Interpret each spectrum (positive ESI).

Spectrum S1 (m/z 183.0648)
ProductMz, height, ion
95.0480, 77, C6H7O+ (C3H4O3 lost)
97.9648, 40, 
113.9608, 35, 
121.0276, 43, C7H5O2+ (C2H6O2 lost)
123.0438, 178, C7H7O2+ (C2H4O2 lost)
131.9714, 32, 
133.0658, 40, 
137.0579, 48, 
137.0906, 40, 
140.0496, 80, 
155.0704, 319, C8H11O3+ (CO lost)
159.9676, 124, 
165.0925, 74, 
183.0644, 999, C9H11O4+ precursor
Interpretation: Tentatively Syringaldehyde, COc1cc(C=O)cc(OC)c1O (C9H10O4, [M+H]+). (p = 0.56). It comes off at 2.8 min.
Structure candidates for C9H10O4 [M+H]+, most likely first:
  Syringaldehyde, COc1cc(C=O)cc(OC)c1O (0.56)
  not listed (0.44)

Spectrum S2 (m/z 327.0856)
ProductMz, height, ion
101.0608, 31, 
167.0368, 28, 
175.0390, 402, C10H7O3+ (C8H8O3 lost)
176.0461, 102, C10H8O3+•
181.0465, 49, 
183.0910, 40, 
189.0529, 82, 
205.0511, 77, 
217.0539, 48, 
275.1581, 32, 
281.1093, 28, 
307.1516, 50, 
325.1696, 49, 
327.0853, 999, C18H15O6+ precursor
Interpretation: Best ion formula, uncertain: C18H15O6+. (p = 0.61). It comes off at 2.8 min.

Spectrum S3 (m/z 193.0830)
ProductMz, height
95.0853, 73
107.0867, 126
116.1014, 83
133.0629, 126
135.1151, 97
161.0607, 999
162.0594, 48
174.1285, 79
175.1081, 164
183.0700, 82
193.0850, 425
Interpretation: Best ion formula, uncertain: C9H14NaO3+. This scan alone may not settle the call. Much of the strong signal is not assigned to this ion. It comes off at 2.8 min.

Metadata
Species: Homo sapiens
MS platform: maXis
Preparation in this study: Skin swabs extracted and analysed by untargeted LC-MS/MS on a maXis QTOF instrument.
Clinical group: healthy
Material: skin swab
Project: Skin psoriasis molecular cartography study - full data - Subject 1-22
Keywords: Skin, Psoriasis
MassIVE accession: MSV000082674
